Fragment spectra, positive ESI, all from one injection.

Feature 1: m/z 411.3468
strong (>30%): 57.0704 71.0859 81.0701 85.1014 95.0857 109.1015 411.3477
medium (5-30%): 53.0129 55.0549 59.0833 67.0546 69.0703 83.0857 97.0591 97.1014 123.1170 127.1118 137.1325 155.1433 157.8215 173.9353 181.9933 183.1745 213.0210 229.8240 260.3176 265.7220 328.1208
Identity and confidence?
Best ion formula, uncertain: C25H47O4+. tR 452 s.

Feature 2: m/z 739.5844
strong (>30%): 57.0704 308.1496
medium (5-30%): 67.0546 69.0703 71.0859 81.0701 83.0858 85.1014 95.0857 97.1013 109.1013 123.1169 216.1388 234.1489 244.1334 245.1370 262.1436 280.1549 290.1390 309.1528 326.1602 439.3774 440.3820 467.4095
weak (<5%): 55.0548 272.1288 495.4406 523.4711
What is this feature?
Ion formula C45H80NaO6+; adduct and structure open. Another ion of the same compound would help confirm this. tR 460 s.

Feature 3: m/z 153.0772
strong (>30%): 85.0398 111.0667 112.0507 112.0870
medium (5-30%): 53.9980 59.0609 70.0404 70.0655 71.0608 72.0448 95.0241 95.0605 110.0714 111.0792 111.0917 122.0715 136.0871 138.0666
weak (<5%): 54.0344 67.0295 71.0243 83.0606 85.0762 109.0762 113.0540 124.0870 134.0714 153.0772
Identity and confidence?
Losses from the precursor: C2H2O to 111.0667, HNCO to 110.0714. Best ion formula, uncertain: C6H9N4O+. tR 456 s.

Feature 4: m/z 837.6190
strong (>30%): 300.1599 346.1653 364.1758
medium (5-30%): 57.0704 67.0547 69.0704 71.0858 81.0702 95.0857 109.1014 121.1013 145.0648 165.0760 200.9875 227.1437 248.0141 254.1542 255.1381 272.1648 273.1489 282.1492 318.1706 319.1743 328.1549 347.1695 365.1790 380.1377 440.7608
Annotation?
By mass alone: 109.1014 C8H13+, 95.0857 C7H11+, 81.0702 C6H9+, 71.0858 C5H11+, 57.0704 C4H9+. tR 461 s.

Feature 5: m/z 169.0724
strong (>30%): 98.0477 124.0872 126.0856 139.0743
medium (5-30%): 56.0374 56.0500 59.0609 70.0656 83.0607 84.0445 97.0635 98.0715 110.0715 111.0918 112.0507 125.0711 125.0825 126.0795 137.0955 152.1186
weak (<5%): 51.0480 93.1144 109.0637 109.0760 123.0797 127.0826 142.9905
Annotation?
Losses from the precursor: CO2 to 125.0825. Best ion formula, uncertain: C6H9N4O2+. A better scan would help confirm this. tR 457 s.

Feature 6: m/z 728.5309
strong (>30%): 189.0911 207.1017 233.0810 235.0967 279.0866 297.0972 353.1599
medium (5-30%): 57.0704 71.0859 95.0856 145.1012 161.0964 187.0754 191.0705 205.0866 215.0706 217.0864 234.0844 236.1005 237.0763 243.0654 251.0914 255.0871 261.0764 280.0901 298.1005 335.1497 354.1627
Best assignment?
By mass alone: 145.1012 C11H13+, 95.0856 C7H11+, 71.0859 C5H11+, 57.0704 C4H9+. tR 454 s.

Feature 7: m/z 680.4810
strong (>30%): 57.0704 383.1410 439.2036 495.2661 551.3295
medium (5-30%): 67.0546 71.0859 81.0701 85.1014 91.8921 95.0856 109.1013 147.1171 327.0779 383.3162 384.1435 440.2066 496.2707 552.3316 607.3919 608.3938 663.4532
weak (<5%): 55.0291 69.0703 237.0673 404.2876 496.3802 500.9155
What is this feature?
[M+NH4]+ of C42H63O4P; best candidate, uncertain: Tris(2,4-di-tert-butylphenyl)phosphate, CC(C)(C)c1ccc(OP(=O)(Oc2ccc(C(C)(C)C)cc2C(C)(C)C)Oc2ccc(C(C)(C)C)cc2C(C)(C)C)c(C(C)(C)C)c1. Likely class: Organic phosphoric acids and derivatives. tR 452 s.
Chance of each structure for C42H63O4P [M+NH4]+: Tris(2,4-di-tert-butylphenyl)phosphate, CC(C)(C)c1ccc(OP(=O)(Oc2ccc(C(C)(C)C)cc2C(C)(C)C)Oc2ccc(C(C)(C)C)cc2C(C)(C)C)c(C(C)(C)C)c1 (0.60); tris(3,5-ditert-butylphenyl) phosphate, CC(C)(C)c1cc(OP(=O)(Oc2cc(C(C)(C)C)cc(C(C)(C)C)c2)Oc2cc(C(C)(C)C)cc(C(C)(C)C)c2)cc(C(C)(C)C)c1 (0.06); something else (0.34)

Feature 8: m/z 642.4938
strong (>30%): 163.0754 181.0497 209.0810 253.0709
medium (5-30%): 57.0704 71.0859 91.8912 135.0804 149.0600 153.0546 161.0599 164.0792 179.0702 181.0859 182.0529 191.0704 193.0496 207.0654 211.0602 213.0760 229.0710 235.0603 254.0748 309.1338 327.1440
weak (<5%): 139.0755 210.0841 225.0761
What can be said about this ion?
By mass alone: 153.0546 C8H9O3+, 135.0804 C9H11O+, 71.0859 C5H11+, 57.0704 C4H9+. tR 458 s.

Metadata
Sample origin: Mus musculus
Mass spectrometer: Q Exactive
Preparation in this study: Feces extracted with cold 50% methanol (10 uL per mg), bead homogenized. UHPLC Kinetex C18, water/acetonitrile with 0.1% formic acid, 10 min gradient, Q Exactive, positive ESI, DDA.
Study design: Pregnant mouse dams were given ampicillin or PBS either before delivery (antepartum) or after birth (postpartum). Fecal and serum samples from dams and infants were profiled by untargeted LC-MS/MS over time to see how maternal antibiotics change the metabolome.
Method: C18 positive mode DDA Q Exactive
Data set: Maternal Infant Mouse Antibiotics
Tags: antibiotics, milk
